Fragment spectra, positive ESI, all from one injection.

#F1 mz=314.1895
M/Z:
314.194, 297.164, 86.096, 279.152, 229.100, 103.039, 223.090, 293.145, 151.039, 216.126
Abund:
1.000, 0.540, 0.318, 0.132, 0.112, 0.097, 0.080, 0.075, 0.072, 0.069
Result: Precursor loses NH3 to 297.164, H2O + NH3 to 279.152. Formula candidates: C15H28N3O2S+ (48% of fragment height). The first would be C15H27N3O2S as [M+H]+. Assuming C15H28N3O2S+: assigned ions: 297.164 C15H25N2O2S+, 229.100 C10H17N2O2S+, 86.096 C5H12N+. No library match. Retention 1.2 min.

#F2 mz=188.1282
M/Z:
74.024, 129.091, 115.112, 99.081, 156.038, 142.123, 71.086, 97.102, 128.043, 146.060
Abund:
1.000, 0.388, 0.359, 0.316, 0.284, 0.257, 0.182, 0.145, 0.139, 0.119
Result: Tentatively 2-amino-4-oxononanoic acid, CCCCCC(=O)CC(N)C(=O)O (C9H17NO3, [M+H]+). Class: Carboxylic acids and derivatives. Estimated probability 0.66. Retention 1.6 min.
Chance of each structure for C9H17NO3 [M+H]+: 2-amino-4-oxononanoic acid, CCCCCC(=O)CC(N)C(=O)O (0.66); something else (0.34)
Assigned peaks: 71.086 C5H11+; 74.024 C2H4NO2+; 97.102 C7H13+ (loss of C2H5NO3); 99.081 C6H11O+ (loss of C3H7NO2); 115.112 C7H15O+ (loss of C2H3NO2); 129.091 C7H13O2+ (loss of C2H5NO); 142.123 C8H16NO+ (loss of CH2O2)

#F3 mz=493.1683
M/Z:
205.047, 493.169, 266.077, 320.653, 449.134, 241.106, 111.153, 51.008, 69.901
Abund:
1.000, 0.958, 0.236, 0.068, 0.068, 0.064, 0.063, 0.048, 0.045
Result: Ion C22H30NaO11+, likely [M+Na]+ of C22H30O11; structure open. This scan alone may not settle the call. Estimated probability 0.90. Retention 1.8 min.
Chance of each structure for C22H30O11 [M+Na]+: COc1cc(C(O)C(CO)Oc2c(OC)cc(C(O)C(O)CO)cc2OC)cc(OC)c1O (in silico) (0.15); something else (0.85)
Assigned peaks: 51.008 H3O3+; 205.047 C9H10NaO4+; 241.106 C10H18NaO5+; 266.077 C11H15NaO6+•; 493.169 precursor

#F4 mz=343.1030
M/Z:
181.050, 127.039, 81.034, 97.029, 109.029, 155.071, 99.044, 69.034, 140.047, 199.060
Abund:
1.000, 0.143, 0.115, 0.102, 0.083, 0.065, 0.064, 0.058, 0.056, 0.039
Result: Tentatively COc1cc(C(=O)OCC2OC(O)C(O)C(O)C2O)cc(OC)c1O or a related isomer (C15H20O10, [M+H-H2O]+). Class: Tannins. Estimated probability 0.58. Retention 1.8 min.
Chance of each structure for C15H20O10 [M+H-H2O]+: COc1cc(C(=O)OCC2OC(O)C(O)C(O)C2O)cc(OC)c1O (0.58); Benzoic acid + 1O, 2MeO, O-Hex, COc1cc(C(=O)OC2OC(CO)C(O)C(O)C2O)cc(OC)c1O (0.05); something else (0.37)
Assigned peaks: 69.034 C4H5O+; 81.034 C5H5O+; 97.029 C5H5O2+; 99.044 C5H7O2+; 109.029 C6H5O2+; 127.039 C6H7O3+; 155.071 C8H11O3+; 181.050 C9H9O4+

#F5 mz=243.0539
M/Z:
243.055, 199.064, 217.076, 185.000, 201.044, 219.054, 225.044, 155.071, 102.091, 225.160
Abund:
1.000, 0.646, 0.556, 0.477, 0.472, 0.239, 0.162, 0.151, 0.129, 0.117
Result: Precursor loses H2O to 225.044, C2H2O to 201.044, CO2 to 199.064. By mass alone: 155.071 C8H11O3+. Formula: undetermined. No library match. Retention 1.9 min.

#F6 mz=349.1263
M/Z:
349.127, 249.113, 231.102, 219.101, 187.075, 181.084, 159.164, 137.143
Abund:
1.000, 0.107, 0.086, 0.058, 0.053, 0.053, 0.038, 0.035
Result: Ion formula probably C16H22NaO7+. Estimated probability 0.59. Retention 1.9 min.
Assigned peaks: 181.084 C8H14NaO3+; 187.075 C12H11O2+; 219.101 C13H15O3+; 231.102 C14H15O3+; 249.113 C14H17O4+; 349.127 precursor

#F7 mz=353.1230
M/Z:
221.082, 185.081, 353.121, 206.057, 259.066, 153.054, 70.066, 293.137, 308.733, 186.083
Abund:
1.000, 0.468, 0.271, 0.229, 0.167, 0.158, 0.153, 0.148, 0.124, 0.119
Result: Precursor loses C5H8O4 to 221.082. By mass alone: 70.066 C4H8N+. Possible markers: 70.066 (proline immonium). Formula: undetermined. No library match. Retention 2.1 min.

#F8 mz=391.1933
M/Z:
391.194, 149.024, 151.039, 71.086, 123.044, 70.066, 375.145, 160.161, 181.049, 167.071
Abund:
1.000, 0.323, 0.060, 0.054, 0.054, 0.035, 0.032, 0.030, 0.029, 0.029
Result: By mass alone: 123.044 C7H7O2+, 71.086 C5H11+, 70.066 C4H8N+. Formula: undetermined. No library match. Retention 2.2 min.

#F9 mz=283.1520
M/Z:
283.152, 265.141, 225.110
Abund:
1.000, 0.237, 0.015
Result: Ion formula probably C13H24NaO5+. Estimated probability 0.88. Retention 2.2 min.
Assigned peaks: 225.110 C10H18NaO4+ (loss of C3H6O); 265.141 C13H22NaO4+ (loss of H2O); 283.152 precursor

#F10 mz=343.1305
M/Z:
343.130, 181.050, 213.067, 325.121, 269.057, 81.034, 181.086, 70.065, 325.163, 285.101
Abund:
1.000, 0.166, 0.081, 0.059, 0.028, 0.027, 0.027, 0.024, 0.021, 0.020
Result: Precursor loses H2O to 325.121. By mass alone: 81.034 C5H5O+, 70.065 C4H8N+. Formula: undetermined. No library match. Retention 2.3 min.

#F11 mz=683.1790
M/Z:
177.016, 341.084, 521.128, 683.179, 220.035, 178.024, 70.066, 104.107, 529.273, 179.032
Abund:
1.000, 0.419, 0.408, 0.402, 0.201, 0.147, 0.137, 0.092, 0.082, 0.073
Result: Precursor loses C6H10O5 to 521.128. By mass alone: 104.107 C5H14NO+, 70.066 C4H8N+. Formula: undetermined. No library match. Retention 2.5 min.

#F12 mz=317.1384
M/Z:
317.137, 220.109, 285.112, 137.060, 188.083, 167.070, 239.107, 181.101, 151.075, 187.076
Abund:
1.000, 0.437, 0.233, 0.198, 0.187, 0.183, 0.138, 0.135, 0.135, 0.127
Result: Precursor loses CH4O to 285.112. Formula candidates: C18H21O5+ (59% of fragment height). Assuming C18H21O5+: peaks explained: 285.112 C17H17O4+, 239.107 C16H15O2+, 187.076 C12H11O2+, 181.101 C14H13+, 167.070 C9H11O3+, 151.075 C9H11O2+, 137.060 C8H9O2+. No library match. Retention 2.6 min.

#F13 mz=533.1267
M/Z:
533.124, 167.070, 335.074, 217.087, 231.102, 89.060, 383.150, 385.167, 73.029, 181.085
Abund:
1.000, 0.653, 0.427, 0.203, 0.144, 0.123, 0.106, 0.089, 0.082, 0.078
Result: By mass alone: 167.070 C9H11O3+, 89.060 C4H9O2+, 73.029 C3H5O2+. Possible markers: 89.060 (polyethylene glycol unit). Formula: undetermined. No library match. Retention 2.7 min.

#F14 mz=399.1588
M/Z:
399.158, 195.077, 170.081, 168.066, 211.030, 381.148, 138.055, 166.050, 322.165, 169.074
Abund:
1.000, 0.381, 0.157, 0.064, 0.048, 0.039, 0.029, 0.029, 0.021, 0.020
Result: Precursor loses H2O to 381.148. Formula candidates: C18H27N2O6S+ (97% of fragment height). The first would be C18H26N2O6S as [M+H]+. Assuming C18H27N2O6S+: fragment formulas: 381.148 C18H25N2O5S+, 322.165 C17H24NO5+, 195.077 C9H11N2O3+, 170.081 C8H12NO3+, 168.066 C8H10NO3+, 166.050 C8H8NO3+, 138.055 C7H8NO2+. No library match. Retention 2.9 min.

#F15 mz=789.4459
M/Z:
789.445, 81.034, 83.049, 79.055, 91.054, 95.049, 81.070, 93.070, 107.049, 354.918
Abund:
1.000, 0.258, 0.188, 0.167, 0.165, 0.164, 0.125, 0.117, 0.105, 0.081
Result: By mass alone: 107.049 C7H7O+, 95.049 C6H7O+, 93.070 C7H9+, 91.054 C7H7+, 83.049 C5H7O+, 81.070 C6H9+, 81.034 C5H5O+, 79.055 C6H7+. Possible markers: 91.054 (benzyl or tropylium). Formula: undetermined. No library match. Retention 3.0 min.

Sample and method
Species: Homo sapiens
Acquired on: Q Exactive
Run details: material: saliva swab; treatment: bacteriophage therapy with antibiotics; time: day 26; clinical group: Staphylococcus aureus device infection; extract: methanol-water (4:1); method: C18 reverse phase, positive ESI, Q Exactive
Title: Bacteriophage
MassIVE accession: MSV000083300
